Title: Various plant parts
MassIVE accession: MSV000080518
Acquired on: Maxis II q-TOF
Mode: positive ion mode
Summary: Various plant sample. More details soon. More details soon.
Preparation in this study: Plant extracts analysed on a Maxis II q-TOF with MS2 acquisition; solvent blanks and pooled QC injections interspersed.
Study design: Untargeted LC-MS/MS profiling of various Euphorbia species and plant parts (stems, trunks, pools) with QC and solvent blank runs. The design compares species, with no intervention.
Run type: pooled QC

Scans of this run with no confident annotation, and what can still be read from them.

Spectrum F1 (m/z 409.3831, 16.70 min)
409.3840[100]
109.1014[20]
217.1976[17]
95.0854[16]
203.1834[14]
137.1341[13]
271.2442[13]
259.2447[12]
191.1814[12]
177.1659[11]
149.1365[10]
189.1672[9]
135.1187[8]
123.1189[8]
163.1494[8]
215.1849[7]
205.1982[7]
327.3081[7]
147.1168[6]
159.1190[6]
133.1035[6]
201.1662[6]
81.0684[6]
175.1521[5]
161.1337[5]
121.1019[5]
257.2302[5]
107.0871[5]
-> Ion formula C30H49+; adduct and structure open. A better scan would help confirm this.

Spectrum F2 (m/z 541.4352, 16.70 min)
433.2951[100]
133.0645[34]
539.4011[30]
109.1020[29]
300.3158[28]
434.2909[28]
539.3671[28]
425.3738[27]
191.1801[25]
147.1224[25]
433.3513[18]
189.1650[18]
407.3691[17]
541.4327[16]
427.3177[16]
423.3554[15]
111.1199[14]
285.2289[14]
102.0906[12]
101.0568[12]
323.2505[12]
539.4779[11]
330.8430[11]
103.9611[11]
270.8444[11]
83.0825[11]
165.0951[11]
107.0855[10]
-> Low-mass fragments fit 109.1020 C8H13+. Formula candidates: C34H57N2O3+ (60% of fragment height). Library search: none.

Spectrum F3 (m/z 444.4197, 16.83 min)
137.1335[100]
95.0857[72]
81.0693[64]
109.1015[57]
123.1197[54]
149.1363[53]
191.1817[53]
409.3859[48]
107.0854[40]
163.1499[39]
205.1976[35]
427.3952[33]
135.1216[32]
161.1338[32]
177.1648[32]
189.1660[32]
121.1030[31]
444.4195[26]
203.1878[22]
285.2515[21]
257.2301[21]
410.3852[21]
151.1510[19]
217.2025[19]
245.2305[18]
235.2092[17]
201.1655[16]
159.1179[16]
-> C30H54NO+; most likely C30H50O as [M+NH4]+. No structure assigned. Likely class: Prenol lipids. A better scan would help confirm this.
Annotated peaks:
81.0693 = C6H9+
95.0857 = C7H11+
107.0854 = C8H11+
109.1015 = C8H13+
137.1335 = C10H17+
159.1179 = C12H15+
161.1338 = C12H17+
177.1648 = C13H21+
201.1655 = C15H21+
409.3859 = C30H49+ loss of H2O + NH3
427.3952 = C30H51O+ loss of NH3
444.4195 = C30H54NO+ (precursor)

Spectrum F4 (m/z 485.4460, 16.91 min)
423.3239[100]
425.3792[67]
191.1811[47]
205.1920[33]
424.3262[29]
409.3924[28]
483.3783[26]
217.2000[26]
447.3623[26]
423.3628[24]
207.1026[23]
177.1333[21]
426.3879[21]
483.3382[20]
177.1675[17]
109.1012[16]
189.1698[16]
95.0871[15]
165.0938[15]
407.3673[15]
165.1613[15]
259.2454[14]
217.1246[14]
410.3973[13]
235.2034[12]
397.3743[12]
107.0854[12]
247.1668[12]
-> Ion formula C32H57N2O+; adduct and structure open. This ion alone may not settle the call. Much of the strong signal is not assigned to this ion.

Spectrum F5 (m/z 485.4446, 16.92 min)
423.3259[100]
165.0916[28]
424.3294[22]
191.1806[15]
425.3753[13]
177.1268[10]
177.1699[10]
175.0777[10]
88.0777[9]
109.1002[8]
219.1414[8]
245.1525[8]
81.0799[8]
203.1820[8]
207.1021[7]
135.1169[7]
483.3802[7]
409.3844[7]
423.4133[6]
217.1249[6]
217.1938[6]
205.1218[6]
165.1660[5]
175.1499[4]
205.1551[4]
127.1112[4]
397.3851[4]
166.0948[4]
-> Ion formula C32H57N2O+; adduct and structure open. This ion alone may not settle the call. Much of the strong signal is not assigned to this ion.

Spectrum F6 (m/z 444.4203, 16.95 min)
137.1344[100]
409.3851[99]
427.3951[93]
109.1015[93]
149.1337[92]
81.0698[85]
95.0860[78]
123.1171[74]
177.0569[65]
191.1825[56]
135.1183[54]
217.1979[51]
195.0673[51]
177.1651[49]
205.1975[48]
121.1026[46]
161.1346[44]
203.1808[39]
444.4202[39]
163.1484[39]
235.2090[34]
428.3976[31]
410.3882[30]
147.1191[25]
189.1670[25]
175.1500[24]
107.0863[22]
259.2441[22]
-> C30H54NO+; most likely C30H50O as [M+NH4]+. No structure assigned. Likely class: Prenol lipids.
Annotated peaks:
81.0698 = C6H9+
95.0860 = C7H11+
107.0863 = C8H11+
109.1015 = C8H13+
121.1026 = C9H13+
123.1171 = C9H15+
135.1183 = C10H15+
149.1337 = C11H17+
163.1484 = C12H19+
177.1651 = C13H21+
203.1808 = C15H23+
259.2441 = C19H31+
409.3851 = C30H49+ loss of H2O + NH3
427.3951 = C30H51O+ loss of NH3
444.4202 = C30H54NO+ (precursor)

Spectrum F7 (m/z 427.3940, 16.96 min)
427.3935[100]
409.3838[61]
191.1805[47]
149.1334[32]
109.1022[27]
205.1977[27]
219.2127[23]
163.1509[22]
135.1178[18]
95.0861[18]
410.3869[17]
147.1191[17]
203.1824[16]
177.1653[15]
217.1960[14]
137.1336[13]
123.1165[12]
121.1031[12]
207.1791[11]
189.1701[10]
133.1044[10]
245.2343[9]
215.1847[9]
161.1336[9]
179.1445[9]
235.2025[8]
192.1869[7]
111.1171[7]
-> C30H51O+; most likely C30H50O as [M+H]+. No structure assigned. Likely class: Prenol lipids.
Annotated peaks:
95.0861 = C7H11+
109.1022 = C8H13+
111.1171 = C8H15+
123.1165 = C9H15+
135.1178 = C10H15+
137.1336 = C10H17+
149.1334 = C11H17+
161.1336 = C12H17+
177.1653 = C13H21+
179.1445 = C12H19O+
191.1805 = C14H23+
217.1960 = C16H25+
219.2127 = C16H27+
235.2025 = C16H27O+
409.3838 = C30H49+ loss of H2O
427.3935 = C30H51O+ (precursor)

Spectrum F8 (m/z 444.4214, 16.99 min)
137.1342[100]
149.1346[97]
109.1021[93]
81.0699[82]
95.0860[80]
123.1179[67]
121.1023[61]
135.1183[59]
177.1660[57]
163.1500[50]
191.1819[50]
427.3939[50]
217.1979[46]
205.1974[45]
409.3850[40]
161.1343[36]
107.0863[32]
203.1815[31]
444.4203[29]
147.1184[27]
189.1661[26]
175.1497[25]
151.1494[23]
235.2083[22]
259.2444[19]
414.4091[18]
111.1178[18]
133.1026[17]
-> C30H54NO+; most likely C30H50O as [M+NH4]+. No structure assigned.
Annotated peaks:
81.0699 = C6H9+
95.0860 = C7H11+
107.0863 = C8H11+
109.1021 = C8H13+
111.1178 = C8H15+
121.1023 = C9H13+
123.1179 = C9H15+
133.1026 = C10H13+
135.1183 = C10H15+
147.1184 = C11H15+
151.1494 = C11H19+
175.1497 = C13H19+
259.2444 = C19H31+
409.3850 = C30H49+ loss of H2O + NH3
414.4091 = C29H52N+ loss of CH2O
427.3939 = C30H51O+ loss of NH3
444.4203 = C30H54NO+ (precursor)
Structure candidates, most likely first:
2,3-Oxidosqualene, CC(C)=CCCC(C)=CCCC(C)=CCCC=C(C)CCC=C(C)CCC1OC1(C)C as [M+NH4]+ (18%)
C=CC(C)(O)CCC=C(C)CCC=C(C)CCC=C(C)CCC=C(C)CCC=C(C)C as [M+NH4]+ (4%)
12-hydroxysqualene, CC(C)=CCCC(C)=CCCC(C)=CCC(O)C=C(C)CCC=C(C)CCC=C(C)C as [M+NH4]+ (3%)
CC(C)=CCCC(C)(O)C1CCC2(C)C1CCC1C3(C)CCC(N)C(C)(C)C3CCC12C as [M+H]+ (3%)
not listed (72%)

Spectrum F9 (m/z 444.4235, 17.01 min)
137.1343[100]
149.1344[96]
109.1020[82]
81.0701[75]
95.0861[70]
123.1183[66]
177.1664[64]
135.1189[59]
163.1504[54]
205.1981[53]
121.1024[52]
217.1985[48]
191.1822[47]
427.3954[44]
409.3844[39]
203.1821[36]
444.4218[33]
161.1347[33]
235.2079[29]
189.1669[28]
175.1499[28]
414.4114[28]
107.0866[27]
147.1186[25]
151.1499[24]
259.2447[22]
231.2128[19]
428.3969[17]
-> Ion formula C30H54NO+; adduct and structure open. A better scan would help confirm this. Much of the strong signal is not assigned to this ion.

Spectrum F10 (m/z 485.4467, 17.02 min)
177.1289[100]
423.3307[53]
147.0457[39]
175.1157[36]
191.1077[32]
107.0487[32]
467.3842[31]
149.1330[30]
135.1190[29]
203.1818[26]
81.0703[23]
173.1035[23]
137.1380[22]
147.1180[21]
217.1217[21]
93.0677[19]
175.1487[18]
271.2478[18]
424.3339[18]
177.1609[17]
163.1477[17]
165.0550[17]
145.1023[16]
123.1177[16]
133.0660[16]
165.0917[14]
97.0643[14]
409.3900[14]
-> Ion formula C32H57N2O+; adduct and structure open. This ion alone may not settle the call. Much of the strong signal is not assigned to this ion.

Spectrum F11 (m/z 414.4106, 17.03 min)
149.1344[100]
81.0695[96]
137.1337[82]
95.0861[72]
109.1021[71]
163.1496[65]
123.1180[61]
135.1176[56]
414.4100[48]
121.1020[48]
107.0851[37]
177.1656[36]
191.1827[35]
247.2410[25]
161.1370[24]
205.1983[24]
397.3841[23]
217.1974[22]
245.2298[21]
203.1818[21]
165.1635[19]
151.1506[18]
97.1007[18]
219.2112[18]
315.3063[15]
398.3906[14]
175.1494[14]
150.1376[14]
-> Ion formula C29H52N+; adduct and structure open.
Annotated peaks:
81.0695 = C6H9+
95.0861 = C7H11+
97.1007 = C7H13+
107.0851 = C8H11+
109.1021 = C8H13+
121.1020 = C9H13+
123.1180 = C9H15+
135.1176 = C10H15+
137.1337 = C10H17+
163.1496 = C12H19+
165.1635 = C12H21+
175.1494 = C13H19+
219.2112 = C16H27+
247.2410 = C18H31+
315.3063 = C23H39+ loss of C6H13N
397.3841 = C29H49+ loss of NH3
414.4100 = C29H52N+ (precursor)

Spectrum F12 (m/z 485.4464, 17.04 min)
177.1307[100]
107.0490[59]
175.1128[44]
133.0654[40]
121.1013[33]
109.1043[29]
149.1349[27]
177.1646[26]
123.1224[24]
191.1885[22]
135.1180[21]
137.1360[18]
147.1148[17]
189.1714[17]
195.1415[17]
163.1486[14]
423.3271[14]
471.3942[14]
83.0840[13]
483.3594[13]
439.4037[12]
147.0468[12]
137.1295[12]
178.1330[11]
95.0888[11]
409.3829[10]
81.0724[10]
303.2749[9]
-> Ion formula C32H57N2O+; adduct and structure open. This ion alone may not settle the call. Much of the strong signal is not assigned to this ion.

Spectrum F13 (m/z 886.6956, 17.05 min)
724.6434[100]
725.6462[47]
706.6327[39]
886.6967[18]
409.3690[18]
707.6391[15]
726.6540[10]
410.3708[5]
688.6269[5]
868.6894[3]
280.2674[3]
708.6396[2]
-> A weak lead: HexCer 44:2;O5, C50H95NO11, [M+H]+. A better scan would help confirm this.
Annotated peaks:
409.3690 = C26H49O3+
688.6269 = C44H82NO4+
706.6327 = C44H84NO5+
724.6434 = C44H86NO6+
726.6540 = C44H88NO6+
886.6967 = C50H96NO11+ (precursor)

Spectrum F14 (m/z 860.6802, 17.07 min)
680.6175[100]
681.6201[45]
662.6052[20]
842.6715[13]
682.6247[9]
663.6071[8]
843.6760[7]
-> A weak lead: HexCer 42:1;O5, C48H93NO11, [M+H]+.
Annotated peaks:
662.6052 = C42H80NO4+
680.6175 = C42H82NO5+
842.6715 = C48H92NO10+ loss of H2O

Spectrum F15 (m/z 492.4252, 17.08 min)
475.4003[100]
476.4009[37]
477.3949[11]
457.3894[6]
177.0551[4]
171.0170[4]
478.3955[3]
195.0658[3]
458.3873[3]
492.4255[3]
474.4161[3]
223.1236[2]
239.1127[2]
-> Mass differences fit NH3 to 475.4003. Formula candidates: C27H58NO6+ (74% of fragment height). Assuming C27H58NO6+: fragments: 475.4003 C27H55O6+, 457.3894 C27H53O5+. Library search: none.

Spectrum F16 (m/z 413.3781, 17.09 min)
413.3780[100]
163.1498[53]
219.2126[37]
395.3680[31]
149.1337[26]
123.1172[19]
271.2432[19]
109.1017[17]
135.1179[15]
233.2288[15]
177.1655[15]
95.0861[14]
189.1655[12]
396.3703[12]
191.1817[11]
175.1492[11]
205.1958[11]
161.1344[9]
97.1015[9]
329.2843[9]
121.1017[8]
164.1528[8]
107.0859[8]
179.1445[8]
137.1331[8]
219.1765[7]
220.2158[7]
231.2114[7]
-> C29H49O+; most likely C29H48O as [M+H]+. No structure assigned.
Annotated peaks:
95.0861 = C7H11+
97.1015 = C7H13+
107.0859 = C8H11+
109.1017 = C8H13+
121.1017 = C9H13+
123.1172 = C9H15+
135.1179 = C10H15+
137.1331 = C10H17+
149.1337 = C11H17+
175.1492 = C13H19+
177.1655 = C13H21+
179.1445 = C12H19O+
189.1655 = C14H21+
205.1958 = C15H25+
219.2126 = C16H27+
231.2114 = C17H27+
271.2432 = C20H31+
329.2843 = C23H37O+ loss of C6H12
395.3680 = C29H47+ loss of H2O
413.3780 = C29H49O+ (precursor)

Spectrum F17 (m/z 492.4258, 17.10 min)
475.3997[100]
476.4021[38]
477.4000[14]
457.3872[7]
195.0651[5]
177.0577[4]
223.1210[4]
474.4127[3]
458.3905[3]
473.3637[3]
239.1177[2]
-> Mass differences fit NH3 to 475.3997. Formula candidates: C27H58NO6+ (86% of fragment height). Assuming C27H58NO6+: peaks explained: 475.3997 C27H55O6+, 457.3872 C27H53O5+. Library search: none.

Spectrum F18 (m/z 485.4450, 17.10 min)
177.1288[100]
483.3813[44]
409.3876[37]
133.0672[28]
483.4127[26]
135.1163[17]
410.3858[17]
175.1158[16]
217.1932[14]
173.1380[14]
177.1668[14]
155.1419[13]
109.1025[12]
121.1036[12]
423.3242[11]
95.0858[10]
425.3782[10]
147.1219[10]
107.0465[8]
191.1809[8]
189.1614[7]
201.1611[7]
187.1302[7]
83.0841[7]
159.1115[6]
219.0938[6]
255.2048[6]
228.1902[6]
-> Low-mass fragments fit 109.1025 C8H13+, 95.0858 C7H11+, 83.0841 C6H11+. No confident formula. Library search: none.

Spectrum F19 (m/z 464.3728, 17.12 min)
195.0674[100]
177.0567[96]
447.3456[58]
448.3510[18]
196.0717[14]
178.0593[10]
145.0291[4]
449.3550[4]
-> Ion formula C28H50NO4+; adduct and structure open.
